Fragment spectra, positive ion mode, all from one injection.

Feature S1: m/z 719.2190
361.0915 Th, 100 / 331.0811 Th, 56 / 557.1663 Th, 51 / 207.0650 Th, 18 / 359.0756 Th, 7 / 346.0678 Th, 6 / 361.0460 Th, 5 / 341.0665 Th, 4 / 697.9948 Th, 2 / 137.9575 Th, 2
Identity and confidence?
Likely formula C34H38O17 ([M+H]+, ion C34H39O17+). Confidence 0.71. RT 5.3 min.
Peaks: m/z 207.0650 C11H11O4+; m/z 331.0811 C17H15O7+; m/z 341.0665 C18H13O7+; m/z 359.0756 C18H15O8+; m/z 361.0915 C18H17O8+; m/z 557.1663 C28H29O12+

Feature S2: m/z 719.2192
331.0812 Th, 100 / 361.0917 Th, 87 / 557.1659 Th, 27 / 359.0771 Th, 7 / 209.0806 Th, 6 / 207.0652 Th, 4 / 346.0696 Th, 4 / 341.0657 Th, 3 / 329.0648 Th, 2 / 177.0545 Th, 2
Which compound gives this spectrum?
Likely formula C34H38O17 ([M+H]+, ion C34H39O17+). Confidence 0.70. RT 5.4 min.
Peaks: m/z 207.0652 C11H11O4+; m/z 209.0806 C11H13O4+; m/z 331.0812 C17H15O7+; m/z 359.0771 C18H15O8+; m/z 361.0917 C18H17O8+; m/z 557.1659 C28H29O12+

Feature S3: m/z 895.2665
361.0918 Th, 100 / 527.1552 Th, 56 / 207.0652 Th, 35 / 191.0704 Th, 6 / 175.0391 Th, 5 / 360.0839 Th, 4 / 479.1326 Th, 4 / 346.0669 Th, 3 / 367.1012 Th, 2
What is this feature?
Likely formula C44H46O20 ([M+H]+, ion C44H47O20+). A better scan would help confirm this. Confidence 0.74. RT 5.4 min.
Candidates for C44H46O20 [M+H]+, with the chance of each: Smilaside f, COc1cc(C=CC(=O)OCC2OC(COC(=O)C=Cc3ccc(O)cc3)(OC3OC(COC(C)=O)C(O)C(O)C3OC(C)=O)C(OC(=O)C=Cc3ccc(O)cc3)C2O)ccc1O, p=14%; COc1cc(C=CC(=O)OCC2OC(OC3(COC(C)=O)OC(COC(=O)C=Cc4ccc(O)cc4)C(O)C3OC(=O)C=Cc3ccc(O)cc3)C(OC(C)=O)C(O)C2O)ccc1O, p=5%; none of these, p=81%
Peaks: m/z 175.0391 C10H7O3+; m/z 191.0704 C11H11O3+; m/z 207.0652 C11H11O4+; m/z 361.0918 C18H17O8+; m/z 479.1326 C26H23O9+; m/z 527.1552 C27H27O11+

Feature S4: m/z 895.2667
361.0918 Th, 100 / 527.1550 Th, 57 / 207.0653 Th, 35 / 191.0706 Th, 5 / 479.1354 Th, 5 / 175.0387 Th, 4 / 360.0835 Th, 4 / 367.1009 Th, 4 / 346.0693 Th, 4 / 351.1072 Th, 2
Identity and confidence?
Likely formula C44H46O20 ([M+H]+, ion C44H47O20+). A better scan would help confirm this. Confidence 0.74. RT 5.4 min.
Candidates for C44H46O20 [M+H]+, with the chance of each: Smilaside f, COc1cc(C=CC(=O)OCC2OC(COC(=O)C=Cc3ccc(O)cc3)(OC3OC(COC(C)=O)C(O)C(O)C3OC(C)=O)C(OC(=O)C=Cc3ccc(O)cc3)C2O)ccc1O, p=14%; COc1cc(C=CC(=O)OCC2OC(OC3(COC(C)=O)OC(COC(=O)C=Cc4ccc(O)cc4)C(O)C3OC(=O)C=Cc3ccc(O)cc3)C(OC(C)=O)C(O)C2O)ccc1O, p=5%; none of these, p=81%
Peaks: m/z 175.0387 C10H7O3+; m/z 191.0706 C11H11O3+; m/z 207.0653 C11H11O4+; m/z 361.0918 C18H17O8+; m/z 479.1354 C26H23O9+; m/z 527.1550 C27H27O11+

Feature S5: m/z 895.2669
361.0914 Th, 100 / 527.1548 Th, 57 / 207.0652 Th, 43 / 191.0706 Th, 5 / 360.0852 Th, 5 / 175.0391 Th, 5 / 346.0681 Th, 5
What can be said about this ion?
Likely formula C44H46O20 ([M+H]+, ion C44H47O20+). A better scan would help confirm this. Confidence 0.74. RT 5.4 min.
Candidates for C44H46O20 [M+H]+, with the chance of each: Smilaside f, COc1cc(C=CC(=O)OCC2OC(COC(=O)C=Cc3ccc(O)cc3)(OC3OC(COC(C)=O)C(O)C(O)C3OC(C)=O)C(OC(=O)C=Cc3ccc(O)cc3)C2O)ccc1O, p=14%; COc1cc(C=CC(=O)OCC2OC(OC3(COC(C)=O)OC(COC(=O)C=Cc4ccc(O)cc4)C(O)C3OC(=O)C=Cc3ccc(O)cc3)C(OC(C)=O)C(O)C2O)ccc1O, p=5%; none of these, p=81%
Peaks: m/z 175.0391 C10H7O3+; m/z 191.0706 C11H11O3+; m/z 207.0652 C11H11O4+; m/z 361.0914 C18H17O8+; m/z 527.1548 C27H27O11+

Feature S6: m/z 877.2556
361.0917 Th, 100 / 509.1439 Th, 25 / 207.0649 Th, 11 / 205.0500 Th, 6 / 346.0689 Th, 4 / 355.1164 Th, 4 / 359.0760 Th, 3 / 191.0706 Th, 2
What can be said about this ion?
Tentative composition C44H45O19+. This ion alone may not settle the call. Confidence 0.71. RT 5.4 min.
Peaks: m/z 205.0500 C11H9O4+; m/z 207.0649 C11H11O4+; m/z 361.0917 C18H17O8+; m/z 509.1439 C27H25O10+

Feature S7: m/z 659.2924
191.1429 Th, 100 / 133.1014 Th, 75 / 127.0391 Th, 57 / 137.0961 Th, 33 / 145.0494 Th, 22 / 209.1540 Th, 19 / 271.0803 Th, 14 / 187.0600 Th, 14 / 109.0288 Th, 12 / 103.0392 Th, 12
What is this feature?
Likely formula C31H46O15 ([M+H]+, ion C31H47O15+). Confidence 0.86. RT 5.4 min.
Peaks: m/z 103.0392 C4H7O3+; m/z 109.0288 C6H5O2+; m/z 133.1014 C10H13+; m/z 137.0961 C9H13O+; m/z 145.0494 C6H9O4+; m/z 187.0600 C8H11O5+; m/z 191.1429 C13H19O+; m/z 209.1540 C13H21O2+; m/z 271.0803 C12H15O7+

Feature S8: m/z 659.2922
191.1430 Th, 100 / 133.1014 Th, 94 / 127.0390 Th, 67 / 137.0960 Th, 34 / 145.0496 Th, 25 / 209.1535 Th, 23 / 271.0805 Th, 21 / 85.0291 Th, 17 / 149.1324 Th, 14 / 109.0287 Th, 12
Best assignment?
Likely formula C31H46O15 ([M+H]+, ion C31H47O15+). Confidence 0.84. RT 5.5 min.
Peaks: m/z 85.0291 C4H5O2+; m/z 109.0287 C6H5O2+; m/z 133.1014 C10H13+; m/z 137.0960 C9H13O+; m/z 145.0496 C6H9O4+; m/z 149.1324 C11H17+; m/z 191.1430 C13H19O+; m/z 209.1535 C13H21O2+; m/z 271.0805 C12H15O7+

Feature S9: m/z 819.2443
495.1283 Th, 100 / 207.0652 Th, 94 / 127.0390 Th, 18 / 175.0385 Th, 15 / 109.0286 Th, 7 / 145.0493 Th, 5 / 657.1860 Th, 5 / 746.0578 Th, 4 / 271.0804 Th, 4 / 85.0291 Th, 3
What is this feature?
Low-mass fragments fit 109.0286 C6H5O2+. RT 5.5 min.

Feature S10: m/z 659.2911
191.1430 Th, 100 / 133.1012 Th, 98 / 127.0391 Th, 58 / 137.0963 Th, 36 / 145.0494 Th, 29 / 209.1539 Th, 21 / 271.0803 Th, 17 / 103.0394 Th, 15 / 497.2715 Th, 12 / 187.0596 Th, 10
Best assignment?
Likely formula C31H46O15 ([M+H]+, ion C31H47O15+). Confidence 0.84. RT 5.5 min.
Peaks: m/z 103.0394 C4H7O3+; m/z 133.1012 C10H13+; m/z 137.0963 C9H13O+; m/z 145.0494 C6H9O4+; m/z 187.0596 C8H11O5+; m/z 191.1430 C13H19O+; m/z 209.1539 C13H21O2+

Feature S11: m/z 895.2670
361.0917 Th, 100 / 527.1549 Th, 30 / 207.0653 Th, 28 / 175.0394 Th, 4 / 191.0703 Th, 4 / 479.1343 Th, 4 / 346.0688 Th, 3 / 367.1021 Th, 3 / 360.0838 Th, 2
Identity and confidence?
Likely formula C44H46O20 ([M+H]+, ion C44H47O20+). A better scan would help confirm this. Confidence 0.74. RT 5.5 min.
Candidates for C44H46O20 [M+H]+, with the chance of each: Smilaside f, COc1cc(C=CC(=O)OCC2OC(COC(=O)C=Cc3ccc(O)cc3)(OC3OC(COC(C)=O)C(O)C(O)C3OC(C)=O)C(OC(=O)C=Cc3ccc(O)cc3)C2O)ccc1O, p=14%; COc1cc(C=CC(=O)OCC2OC(OC3(COC(C)=O)OC(COC(=O)C=Cc4ccc(O)cc4)C(O)C3OC(=O)C=Cc3ccc(O)cc3)C(OC(C)=O)C(O)C2O)ccc1O, p=5%; none of these, p=81%
Peaks: m/z 175.0394 C10H7O3+; m/z 191.0703 C11H11O3+; m/z 207.0653 C11H11O4+; m/z 361.0917 C18H17O8+; m/z 527.1549 C27H27O11+

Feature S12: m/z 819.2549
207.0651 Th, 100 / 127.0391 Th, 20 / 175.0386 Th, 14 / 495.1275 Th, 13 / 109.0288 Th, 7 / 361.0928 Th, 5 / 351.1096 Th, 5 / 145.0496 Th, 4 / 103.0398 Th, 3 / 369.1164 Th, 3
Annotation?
Low-mass fragments fit 109.0288 C6H5O2+. RT 5.5 min.

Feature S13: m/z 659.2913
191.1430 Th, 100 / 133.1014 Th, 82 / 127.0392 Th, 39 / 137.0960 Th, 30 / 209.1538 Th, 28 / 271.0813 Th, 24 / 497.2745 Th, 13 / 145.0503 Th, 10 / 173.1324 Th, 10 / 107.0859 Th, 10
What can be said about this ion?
Likely formula C31H46O15 ([M+H]+, ion C31H47O15+). Confidence 0.84. RT 5.5 min.
Peaks: m/z 107.0859 C8H11+; m/z 133.1014 C10H13+; m/z 137.0960 C9H13O+; m/z 145.0503 C6H9O4+; m/z 173.1324 C13H17+; m/z 191.1430 C13H19O+; m/z 209.1538 C13H21O2+; m/z 271.0813 C12H15O7+; m/z 497.2745 C26H41O9+

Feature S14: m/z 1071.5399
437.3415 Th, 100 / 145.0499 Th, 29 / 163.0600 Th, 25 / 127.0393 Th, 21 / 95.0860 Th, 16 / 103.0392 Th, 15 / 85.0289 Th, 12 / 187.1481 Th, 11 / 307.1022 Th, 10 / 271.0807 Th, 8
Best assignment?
Tentative composition C53H83O22+. Confidence 0.57. RT 5.6 min.
Peaks: m/z 85.0289 C4H5O2+; m/z 95.0860 C7H11+; m/z 103.0392 C4H7O3+; m/z 145.0499 C6H9O4+; m/z 163.0600 C6H11O5+; m/z 187.1481 C14H19+; m/z 271.0807 C12H15O7+; m/z 307.1022 C12H19O9+; m/z 437.3415 C30H45O2+

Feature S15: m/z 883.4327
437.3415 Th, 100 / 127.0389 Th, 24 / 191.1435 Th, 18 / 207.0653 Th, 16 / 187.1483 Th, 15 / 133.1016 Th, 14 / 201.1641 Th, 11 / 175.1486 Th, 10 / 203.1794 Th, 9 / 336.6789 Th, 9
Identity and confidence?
Tentative composition C44H67O18+. Confidence 0.59. RT 5.6 min.
Peaks: m/z 133.1016 C10H13+; m/z 175.1486 C13H19+; m/z 187.1483 C14H19+; m/z 191.1435 C13H19O+; m/z 201.1641 C15H21+; m/z 203.1794 C15H23+; m/z 207.0653 C11H11O4+; m/z 437.3415 C30H45O2+

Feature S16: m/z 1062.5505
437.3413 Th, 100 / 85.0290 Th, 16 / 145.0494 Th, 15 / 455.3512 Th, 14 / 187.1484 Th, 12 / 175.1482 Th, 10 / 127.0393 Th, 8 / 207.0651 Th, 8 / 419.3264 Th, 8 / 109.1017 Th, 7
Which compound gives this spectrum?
Likely formula C51H80O22 ([M+NH4]+, ion C51H84NO22+). A better scan would help confirm this. Confidence 0.82. RT 5.6 min.
Peaks: m/z 85.0290 C4H5O2+; m/z 109.1017 C8H13+; m/z 145.0494 C6H9O4+; m/z 175.1482 C13H19+; m/z 187.1484 C14H19+; m/z 207.0651 C11H11O4+; m/z 437.3413 C30H45O2+; m/z 455.3512 C30H47O3+

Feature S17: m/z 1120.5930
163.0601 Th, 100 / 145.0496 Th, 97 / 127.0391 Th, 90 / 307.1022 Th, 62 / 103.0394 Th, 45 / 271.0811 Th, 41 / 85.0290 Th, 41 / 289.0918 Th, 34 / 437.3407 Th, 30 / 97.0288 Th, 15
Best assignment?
Tentative composition C54H90NO23+. Confidence 0.67. RT 5.6 min.
Peaks: m/z 85.0290 C4H5O2+; m/z 97.0288 C5H5O2+; m/z 103.0394 C4H7O3+; m/z 145.0496 C6H9O4+; m/z 163.0601 C6H11O5+; m/z 271.0811 C12H15O7+; m/z 289.0918 C12H17O8+; m/z 307.1022 C12H19O9+; m/z 437.3407 C30H45O2+

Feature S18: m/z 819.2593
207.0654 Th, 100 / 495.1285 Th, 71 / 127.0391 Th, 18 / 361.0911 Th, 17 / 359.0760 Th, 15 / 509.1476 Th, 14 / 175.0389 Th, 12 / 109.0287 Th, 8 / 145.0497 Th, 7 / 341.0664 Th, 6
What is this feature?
Low-mass fragments fit 145.0497 C6H9O4+, 109.0287 C6H5O2+. RT 5.6 min.

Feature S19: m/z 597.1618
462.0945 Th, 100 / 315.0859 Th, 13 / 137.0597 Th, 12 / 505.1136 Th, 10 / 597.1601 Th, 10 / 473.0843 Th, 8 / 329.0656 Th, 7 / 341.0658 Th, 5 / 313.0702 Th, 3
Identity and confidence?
Tentative composition C30H29O13+. Confidence 0.64. RT 5.6 min.
Peaks: m/z 137.0597 C8H9O2+; m/z 315.0859 C17H15O6+; m/z 329.0656 C17H13O7+; m/z 341.0658 C18H13O7+; m/z 462.0945 C25H18O9+•; m/z 505.1136 C27H21O10+ loss of C3H8O3; m/z 597.1601 C30H29O13+ (precursor)

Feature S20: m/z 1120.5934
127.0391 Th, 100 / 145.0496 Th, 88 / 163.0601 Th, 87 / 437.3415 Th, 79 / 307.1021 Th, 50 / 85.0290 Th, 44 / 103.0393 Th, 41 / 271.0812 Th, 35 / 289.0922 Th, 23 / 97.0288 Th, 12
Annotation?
Tentative composition C54H90NO23+. Confidence 0.67. RT 5.7 min.
Peaks: m/z 85.0290 C4H5O2+; m/z 97.0288 C5H5O2+; m/z 103.0393 C4H7O3+; m/z 145.0496 C6H9O4+; m/z 163.0601 C6H11O5+; m/z 271.0812 C12H15O7+; m/z 289.0922 C12H17O8+; m/z 307.1021 C12H19O9+; m/z 437.3415 C30H45O2+

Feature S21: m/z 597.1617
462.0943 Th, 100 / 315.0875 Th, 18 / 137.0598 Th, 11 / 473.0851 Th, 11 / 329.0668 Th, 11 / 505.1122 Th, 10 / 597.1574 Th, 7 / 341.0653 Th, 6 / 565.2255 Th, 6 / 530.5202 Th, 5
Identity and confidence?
Tentative composition C30H29O13+. Confidence 0.64. RT 5.7 min.
Peaks: m/z 137.0598 C8H9O2+; m/z 315.0875 C17H15O6+; m/z 329.0668 C17H13O7+; m/z 341.0653 C18H13O7+; m/z 462.0943 C25H18O9+•; m/z 505.1122 C27H21O10+ loss of C3H8O3; m/z 597.1574 C30H29O13+ (precursor)

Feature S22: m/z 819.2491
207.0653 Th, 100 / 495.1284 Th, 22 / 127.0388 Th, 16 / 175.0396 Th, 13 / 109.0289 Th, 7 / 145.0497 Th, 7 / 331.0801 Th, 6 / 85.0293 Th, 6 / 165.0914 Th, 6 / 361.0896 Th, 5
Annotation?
Tentative composition C42H43O17+. Class: Anthracenes. A better scan would help confirm this. Confidence 0.76. RT 5.7 min.
Peaks: m/z 85.0293 C4H5O2+; m/z 109.0289 C6H5O2+; m/z 145.0497 C6H9O4+; m/z 165.0914 C10H13O2+; m/z 175.0396 C10H7O3+; m/z 207.0653 C11H11O4+; m/z 331.0801 C17H15O7+; m/z 495.1284 C26H23O10+

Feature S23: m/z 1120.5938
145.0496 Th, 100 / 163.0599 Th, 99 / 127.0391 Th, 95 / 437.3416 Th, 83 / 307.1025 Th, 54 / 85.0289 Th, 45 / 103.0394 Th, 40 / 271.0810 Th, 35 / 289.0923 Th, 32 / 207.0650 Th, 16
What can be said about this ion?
Tentative composition C54H90NO23+. Confidence 0.67. RT 5.7 min.
Peaks: m/z 85.0289 C4H5O2+; m/z 103.0394 C4H7O3+; m/z 145.0496 C6H9O4+; m/z 163.0599 C6H11O5+; m/z 207.0650 C11H11O4+; m/z 271.0810 C12H15O7+; m/z 289.0923 C12H17O8+; m/z 307.1025 C12H19O9+; m/z 437.3416 C30H45O2+

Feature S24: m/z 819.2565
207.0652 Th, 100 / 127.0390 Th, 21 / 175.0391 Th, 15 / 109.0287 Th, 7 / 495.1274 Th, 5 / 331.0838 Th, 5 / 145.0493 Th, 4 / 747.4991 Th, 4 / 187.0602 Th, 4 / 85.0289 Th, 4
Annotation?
Low-mass fragments fit 109.0287 C6H5O2+. RT 5.7 min.

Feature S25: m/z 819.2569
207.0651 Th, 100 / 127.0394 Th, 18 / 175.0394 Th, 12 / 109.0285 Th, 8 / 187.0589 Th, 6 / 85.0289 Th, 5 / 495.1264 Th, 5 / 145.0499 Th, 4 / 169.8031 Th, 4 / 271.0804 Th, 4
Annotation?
Low-mass fragments fit 109.0285 C6H5O2+, 85.0289 C4H5O2+. RT 5.7 min.

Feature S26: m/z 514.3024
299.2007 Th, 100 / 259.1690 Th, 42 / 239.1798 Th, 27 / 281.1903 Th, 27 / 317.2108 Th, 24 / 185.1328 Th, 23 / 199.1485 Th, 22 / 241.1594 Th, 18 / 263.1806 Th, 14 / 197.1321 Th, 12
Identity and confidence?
Likely formula C26H40O9 ([M+NH4]+, ion C26H44NO9+). Confidence 0.86. RT 5.8 min.
Peaks: m/z 185.1328 C14H17+; m/z 197.1321 C15H17+; m/z 199.1485 C15H19+; m/z 239.1798 C18H23+; m/z 241.1594 C17H21O+; m/z 259.1690 C17H23O2+; m/z 263.1806 C20H23+; m/z 281.1903 C20H25O+; m/z 317.2108 C20H29O3+

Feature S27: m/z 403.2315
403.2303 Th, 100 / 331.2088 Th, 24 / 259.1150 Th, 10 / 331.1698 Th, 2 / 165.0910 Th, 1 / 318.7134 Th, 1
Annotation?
Candidate ion formulas, none certain: C24H35O3S+, score 0.12. RT 5.9 min.

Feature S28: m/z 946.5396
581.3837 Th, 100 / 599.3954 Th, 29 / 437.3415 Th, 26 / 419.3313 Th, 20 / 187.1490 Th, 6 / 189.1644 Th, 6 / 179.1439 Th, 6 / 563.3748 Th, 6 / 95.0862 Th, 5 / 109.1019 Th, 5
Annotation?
Likely formula C47H76O18 ([M+NH4]+, ion C47H80NO18+). RT 6.1 min.

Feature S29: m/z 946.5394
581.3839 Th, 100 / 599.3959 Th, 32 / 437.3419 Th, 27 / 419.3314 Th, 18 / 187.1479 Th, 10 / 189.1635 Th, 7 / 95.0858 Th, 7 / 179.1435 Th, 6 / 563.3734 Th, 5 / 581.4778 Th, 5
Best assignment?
Likely formula C47H76O18 ([M+NH4]+, ion C47H80NO18+). RT 6.1 min.

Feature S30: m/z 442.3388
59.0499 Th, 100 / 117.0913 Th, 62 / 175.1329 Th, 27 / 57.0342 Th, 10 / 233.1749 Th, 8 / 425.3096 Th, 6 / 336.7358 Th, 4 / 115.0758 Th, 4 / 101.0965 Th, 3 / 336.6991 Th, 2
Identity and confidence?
[M+NH4]+ of C21H44O8, probably PPG (7), CC(O)COC(C)COC(C)COC(C)COC(C)COC(C)COC(C)CO. Class: Organooxygen compounds. Confidence 0.86. RT 6.1 min.
Candidates for C21H44O8 [M+NH4]+, with the chance of each: PPG (7), CC(O)COC(C)COC(C)COC(C)COC(C)COC(C)COC(C)CO, p=86%; CC(O)COCC(C)OCC(C)OCC(C)OCC(C)OCC(C)OCC(C)O, p=3%; none of these, p=11%
Peaks: m/z 57.0342 C3H5O+; m/z 59.0499 C3H7O+; m/z 117.0913 C6H13O2+; m/z 175.1329 C9H19O3+; m/z 233.1749 C12H25O4+; m/z 425.3096 C21H45O8+ loss of NH3

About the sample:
Organism or sample type: Clusia rosea
Acquired on: Orbitrap Fusion
Material: leaf
Setting: botanical garden, adult live plants
Title: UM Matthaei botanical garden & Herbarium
Keywords: Plant peptides
